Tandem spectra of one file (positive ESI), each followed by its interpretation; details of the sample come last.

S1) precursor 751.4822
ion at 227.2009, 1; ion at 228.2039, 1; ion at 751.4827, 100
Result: [M+Na]+ of C36H72O14; a weak lead is CCCCCCCCCCCC(=O)OCCOCCOCCOCCOCCOCCOCCOCCOCCOCCOCCOCCO or something close to it. Confidence 0.58. Eluted at 6.9 min.
Peaks:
- m/z 227.2009 C14H27O2+
- m/z 751.4827 C36H72NaO14+ precursor
Ranked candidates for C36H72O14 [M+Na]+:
- CCCCCCCCCCCC(=O)OCCOCCOCCOCCOCCOCCOCCOCCOCCOCCOCCOCCO 58%
- none of these 42%

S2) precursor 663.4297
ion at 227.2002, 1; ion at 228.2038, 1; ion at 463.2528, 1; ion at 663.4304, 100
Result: [M+Na]+ of C32H64O12; a weak lead is CCCCCCCCCCCC(=O)OCCOCCOCCOCCOCCOCCOCCOCCOCCOCCO or something close to it. Confidence 0.63. Eluted at 6.9 min.
Peaks:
- m/z 227.2002 C14H27O2+
- m/z 463.2528 C20H40NaO10+
- m/z 663.4304 C32H64NaO12+ precursor
Ranked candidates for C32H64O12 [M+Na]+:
- CCCCCCCCCCCC(=O)OCCOCCOCCOCCOCCOCCOCCOCCOCCOCCO 63%
- none of these 37%

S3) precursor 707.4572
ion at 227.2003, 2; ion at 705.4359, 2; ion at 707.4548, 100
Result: Tentative composition C34H68NaO13+. This scan alone may not settle the call. Eluted at 7.0 min.

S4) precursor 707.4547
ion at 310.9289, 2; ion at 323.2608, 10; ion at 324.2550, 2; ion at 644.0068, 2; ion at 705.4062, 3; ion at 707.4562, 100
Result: Tentative composition C34H68NaO13+. This scan alone may not settle the call. Eluted at 7.0 min.

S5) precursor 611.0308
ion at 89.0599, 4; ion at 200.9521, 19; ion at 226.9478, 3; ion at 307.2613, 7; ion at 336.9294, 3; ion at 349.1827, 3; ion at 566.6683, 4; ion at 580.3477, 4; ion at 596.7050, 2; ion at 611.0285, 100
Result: Likely inorganic or metal-containing ion. This scan alone may not settle the call. Confidence 0.78. Eluted at 7.4 min.

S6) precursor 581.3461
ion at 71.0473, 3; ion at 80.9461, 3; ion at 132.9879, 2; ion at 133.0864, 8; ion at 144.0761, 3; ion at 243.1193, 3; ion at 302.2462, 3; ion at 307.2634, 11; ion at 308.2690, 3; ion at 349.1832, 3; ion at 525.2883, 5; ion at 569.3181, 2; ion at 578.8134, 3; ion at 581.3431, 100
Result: Tentative composition C33H50NaO7+. This scan alone may not settle the call. Eluted at 7.5 min.

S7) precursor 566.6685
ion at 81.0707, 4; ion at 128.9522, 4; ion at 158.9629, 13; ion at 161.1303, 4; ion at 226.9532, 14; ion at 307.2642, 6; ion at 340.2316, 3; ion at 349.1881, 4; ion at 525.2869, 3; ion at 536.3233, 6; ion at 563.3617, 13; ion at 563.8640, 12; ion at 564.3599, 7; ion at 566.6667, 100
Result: Likely inorganic or metal-containing ion. This scan alone may not settle the call. Confidence 0.75. Eluted at 7.5 min.

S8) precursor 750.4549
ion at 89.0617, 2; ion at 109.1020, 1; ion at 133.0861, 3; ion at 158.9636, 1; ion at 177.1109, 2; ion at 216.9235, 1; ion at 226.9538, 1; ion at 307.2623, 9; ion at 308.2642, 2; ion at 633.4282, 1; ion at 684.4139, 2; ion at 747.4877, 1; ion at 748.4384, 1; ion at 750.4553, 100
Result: Small ions: 133.0861 C6H13O3+. Commonly read as 133.0861 (polyethylene glycol unit), though other structures fit. Eluted at 7.5 min.

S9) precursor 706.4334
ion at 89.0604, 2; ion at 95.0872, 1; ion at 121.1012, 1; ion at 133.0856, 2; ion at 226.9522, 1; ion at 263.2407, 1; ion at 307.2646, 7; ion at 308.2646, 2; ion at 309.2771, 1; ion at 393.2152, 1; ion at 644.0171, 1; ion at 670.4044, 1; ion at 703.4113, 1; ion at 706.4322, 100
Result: Small ions: 133.0856 C6H13O3+, 121.1012 C9H13+. Commonly read as 133.0856 (polyethylene glycol unit), though other structures fit. Eluted at 7.5 min.

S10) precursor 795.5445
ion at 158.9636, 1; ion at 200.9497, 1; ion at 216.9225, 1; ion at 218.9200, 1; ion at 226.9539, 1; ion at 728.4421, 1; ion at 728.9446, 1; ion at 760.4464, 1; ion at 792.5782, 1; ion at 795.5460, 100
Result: Tentative composition C39H80NaO14+. Another ion of the same compound would help confirm this. Eluted at 7.6 min.

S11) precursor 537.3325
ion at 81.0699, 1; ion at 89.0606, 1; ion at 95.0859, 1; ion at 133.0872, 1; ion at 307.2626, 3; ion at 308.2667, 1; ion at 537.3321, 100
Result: Small ions: 95.0859 C7H11+, 81.0699 C6H9+. Eluted at 7.8 min.

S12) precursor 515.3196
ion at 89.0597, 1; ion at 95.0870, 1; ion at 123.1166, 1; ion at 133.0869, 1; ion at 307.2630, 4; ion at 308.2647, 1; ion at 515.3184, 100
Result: Small ions: 123.1166 C9H15+, 89.0597 C4H9O2+. Eluted at 7.8 min.

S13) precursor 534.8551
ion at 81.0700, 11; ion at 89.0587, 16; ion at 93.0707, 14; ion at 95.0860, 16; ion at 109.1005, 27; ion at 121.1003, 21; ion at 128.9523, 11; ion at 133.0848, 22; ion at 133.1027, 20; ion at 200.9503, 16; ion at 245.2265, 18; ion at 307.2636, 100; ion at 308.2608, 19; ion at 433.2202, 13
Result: Small ions: 95.0860 C7H11+, 81.0700 C6H9+. Eluted at 7.9 min.

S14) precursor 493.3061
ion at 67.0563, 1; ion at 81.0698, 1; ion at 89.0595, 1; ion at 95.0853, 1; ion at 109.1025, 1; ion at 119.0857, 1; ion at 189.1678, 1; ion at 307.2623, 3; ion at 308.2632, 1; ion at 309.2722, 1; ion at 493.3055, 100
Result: Tentative composition C30H41N2O4+. This scan alone may not settle the call. Confidence 0.70. Eluted at 7.9 min.
Peaks:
- m/z 81.0698 C6H9+
- m/z 95.0853 C7H11+
- m/z 119.0857 C9H11+
- m/z 307.2623 C20H35O2+ loss of C10H6N2O2
- m/z 493.3055 C30H41N2O4+ precursor

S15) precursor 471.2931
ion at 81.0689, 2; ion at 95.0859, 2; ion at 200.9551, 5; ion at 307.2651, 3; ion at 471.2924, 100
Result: Tentative composition C25H43O8+. This scan alone may not settle the call. Eluted at 7.9 min.

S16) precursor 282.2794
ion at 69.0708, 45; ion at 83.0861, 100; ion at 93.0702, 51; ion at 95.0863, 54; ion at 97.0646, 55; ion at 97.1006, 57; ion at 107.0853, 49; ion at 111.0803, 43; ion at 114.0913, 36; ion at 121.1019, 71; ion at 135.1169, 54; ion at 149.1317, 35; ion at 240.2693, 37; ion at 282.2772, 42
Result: Likely formula C18H35NO ([M+H]+, ion C18H36NO+). Class: Fatty Acyls. Confidence 0.84. Eluted at 7.9 min.
Peaks:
- m/z 69.0708 C5H9+
- m/z 83.0861 C6H11+ loss of C12H25NO
- m/z 93.0702 C7H9+ loss of C11H27NO
- m/z 95.0863 C7H11+ loss of C11H25NO
- m/z 97.0646 C6H9O+ loss of C12H27N
- m/z 97.1006 C7H13+ loss of C11H23NO
- m/z 107.0853 C8H11+ loss of C10H25NO
- m/z 111.0803 C7H11O+ loss of C11H25N
- m/z 114.0913 C6H12NO+ loss of C12H24
- m/z 121.1019 C9H13+ loss of C9H23NO
- m/z 135.1169 C10H15+ loss of C8H21NO
- m/z 149.1317 C11H17+ loss of C7H19NO
- m/z 240.2693 C16H34N+ loss of C2H2O
- m/z 282.2772 C18H36NO+ precursor

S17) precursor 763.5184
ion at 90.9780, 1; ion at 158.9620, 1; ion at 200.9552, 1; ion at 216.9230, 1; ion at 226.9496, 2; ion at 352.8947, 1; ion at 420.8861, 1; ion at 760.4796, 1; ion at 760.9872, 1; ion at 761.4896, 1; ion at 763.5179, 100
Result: Tentative composition C38H76NaO13+. This scan alone may not settle the call. Eluted at 8.2 min.

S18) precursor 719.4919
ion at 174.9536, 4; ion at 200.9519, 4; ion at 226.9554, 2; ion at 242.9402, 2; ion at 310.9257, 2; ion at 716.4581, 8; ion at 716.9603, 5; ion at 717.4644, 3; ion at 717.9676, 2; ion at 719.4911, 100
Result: Tentative composition C36H72NaO12+. Another ion of the same compound would help confirm this. Eluted at 8.2 min.

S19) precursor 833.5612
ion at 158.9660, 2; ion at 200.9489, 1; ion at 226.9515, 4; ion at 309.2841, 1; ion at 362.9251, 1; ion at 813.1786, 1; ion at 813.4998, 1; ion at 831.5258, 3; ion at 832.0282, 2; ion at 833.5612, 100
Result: Tentative composition C42H82NaO14+. Another ion of the same compound would help confirm this. Eluted at 8.3 min.

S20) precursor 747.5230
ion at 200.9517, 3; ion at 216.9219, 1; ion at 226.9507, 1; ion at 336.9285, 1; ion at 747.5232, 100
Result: Tentative composition C38H76NaO12+. This scan alone may not settle the call. Eluted at 8.8 min.

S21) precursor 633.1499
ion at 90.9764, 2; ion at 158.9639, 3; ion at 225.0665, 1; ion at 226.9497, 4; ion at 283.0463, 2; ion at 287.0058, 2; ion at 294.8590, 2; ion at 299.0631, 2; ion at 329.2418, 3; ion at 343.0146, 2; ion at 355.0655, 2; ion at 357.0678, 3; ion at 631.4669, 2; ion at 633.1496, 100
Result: Tentative composition C33H31Cl2N4O3S+. This scan alone may not settle the call. Confidence 0.69. Eluted at 8.9 min.
Peaks:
- m/z 158.9639 C6H3Cl2N+•
- m/z 287.0058 C13H13Cl2OS+
- m/z 633.1496 C33H31Cl2N4O3S+ precursor
Ranked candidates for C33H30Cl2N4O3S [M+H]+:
- Cc1cc(C)c(C2C(C#N)=C(N)N(c3ccc(Cl)c([N+](=O)[O-])c3)C3=C2C(=O)CC(C)(C)C3)cc1CSc1ccc(Cl)cc1 8%
- Cc1cc(CSc2ccc(Cl)cc2)c(C)c(C2C(C#N)=C(N)N(c3cc([N+](=O)[O-])ccc3Cl)C3=C2C(=O)CC(C)(C)C3)c1 4%
- Cc1cc(C)c(C2C(C#N)=C(N)N(c3cc([N+](=O)[O-])ccc3Cl)C3=C2C(=O)CC(C)(C)C3)cc1CSc1ccc(Cl)cc1 4%
- Cc1cc(C)c(C2C(C#N)=C(N)N(c3ccc(Cl)cc3[N+](=O)[O-])C3=C2C(=O)CC(C)(C)C3)cc1CSc1ccc(Cl)cc1 3%
- Cc1cc(CSc2ccc(Cl)cc2)c(C)c(C2C(C#N)=C(N)N(c3ccc(Cl)c([N+](=O)[O-])c3)C3=C2C(=O)CC(C)(C)C3)c1 3%
- none of these 78%

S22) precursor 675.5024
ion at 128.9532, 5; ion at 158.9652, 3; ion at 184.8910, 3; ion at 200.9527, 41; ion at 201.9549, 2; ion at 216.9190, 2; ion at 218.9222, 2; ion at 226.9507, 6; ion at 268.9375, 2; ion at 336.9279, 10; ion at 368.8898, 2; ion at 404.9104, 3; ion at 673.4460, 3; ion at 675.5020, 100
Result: Likely inorganic or metal-containing ion. Confidence 0.80. Eluted at 9.0 min.

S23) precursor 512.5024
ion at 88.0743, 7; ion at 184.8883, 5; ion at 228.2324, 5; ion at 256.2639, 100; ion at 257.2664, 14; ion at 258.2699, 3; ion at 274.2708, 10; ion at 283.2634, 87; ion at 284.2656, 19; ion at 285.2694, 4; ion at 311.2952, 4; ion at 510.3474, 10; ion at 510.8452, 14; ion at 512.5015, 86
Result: Ion formula C32H66NO3+; adduct and structure open. This scan alone may not settle the call. Confidence 0.94. Eluted at 9.0 min.
Peaks:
- m/z 228.2324 C14H30NO+
- m/z 256.2639 C16H34NO+
- m/z 283.2634 C18H35O2+
- m/z 311.2952 C20H39O2+
- m/z 512.5015 C32H66NO3+ precursor

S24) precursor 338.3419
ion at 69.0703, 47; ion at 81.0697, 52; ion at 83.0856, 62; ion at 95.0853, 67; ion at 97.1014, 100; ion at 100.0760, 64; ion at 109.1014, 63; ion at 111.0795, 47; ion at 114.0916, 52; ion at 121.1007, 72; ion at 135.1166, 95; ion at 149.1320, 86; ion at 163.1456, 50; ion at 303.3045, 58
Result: Likely formula C22H43NO ([M+H]+, ion C22H44NO+). Confidence 0.96. Eluted at 9.2 min.
Peaks:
- m/z 69.0703 C5H9+
- m/z 81.0697 C6H9+
- m/z 83.0856 C6H11+
- m/z 95.0853 C7H11+
- m/z 97.1014 C7H13+
- m/z 100.0760 C5H10NO+
- m/z 109.1014 C8H13+
- m/z 111.0795 C7H11O+
- m/z 114.0916 C6H12NO+
- m/z 121.1007 C9H13+
- m/z 135.1166 C10H15+
- m/z 149.1320 C11H17+ loss of C11H27NO
- m/z 303.3045 C22H39+ loss of H2O + NH3

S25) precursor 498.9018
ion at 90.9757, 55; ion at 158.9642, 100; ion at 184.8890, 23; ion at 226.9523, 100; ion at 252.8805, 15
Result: Likely inorganic or metal-containing ion. Confidence 0.80. Eluted at 9.2 min.

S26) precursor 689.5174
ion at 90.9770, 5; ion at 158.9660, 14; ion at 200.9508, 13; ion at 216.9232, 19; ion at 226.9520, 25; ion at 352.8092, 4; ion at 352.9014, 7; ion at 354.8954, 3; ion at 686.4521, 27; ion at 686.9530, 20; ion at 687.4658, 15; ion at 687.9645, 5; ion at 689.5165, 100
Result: Likely inorganic or metal-containing ion. Confidence 0.80. Eluted at 9.2 min.

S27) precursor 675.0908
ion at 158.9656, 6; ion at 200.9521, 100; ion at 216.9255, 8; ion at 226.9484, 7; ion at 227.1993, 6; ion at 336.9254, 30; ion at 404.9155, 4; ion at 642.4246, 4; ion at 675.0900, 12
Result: Likely inorganic or metal-containing ion. Confidence 0.80. Eluted at 9.3 min.

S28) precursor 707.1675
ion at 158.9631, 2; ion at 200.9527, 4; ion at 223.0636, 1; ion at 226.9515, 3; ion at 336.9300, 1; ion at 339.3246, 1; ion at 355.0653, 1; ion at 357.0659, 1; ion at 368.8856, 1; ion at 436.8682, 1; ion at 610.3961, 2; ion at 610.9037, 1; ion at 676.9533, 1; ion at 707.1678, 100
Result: Likely siloxane background ion. This scan alone may not settle the call. Confidence 0.93. Eluted at 9.4 min.

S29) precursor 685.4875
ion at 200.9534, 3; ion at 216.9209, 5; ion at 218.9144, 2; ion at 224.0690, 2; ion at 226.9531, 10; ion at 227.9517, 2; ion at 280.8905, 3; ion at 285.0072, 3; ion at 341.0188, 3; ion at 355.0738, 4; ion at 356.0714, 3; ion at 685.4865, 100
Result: Likely siloxane background ion. This scan alone may not settle the call. Confidence 0.85. Eluted at 9.4 min.

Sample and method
Source given for the study: Marine Sediment
Acquired on: impact
Material: marine reef sediment
Extract: 50% methanol
Method: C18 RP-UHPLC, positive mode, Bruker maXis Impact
Dataset: SEED Sediment Samples Dec 2018
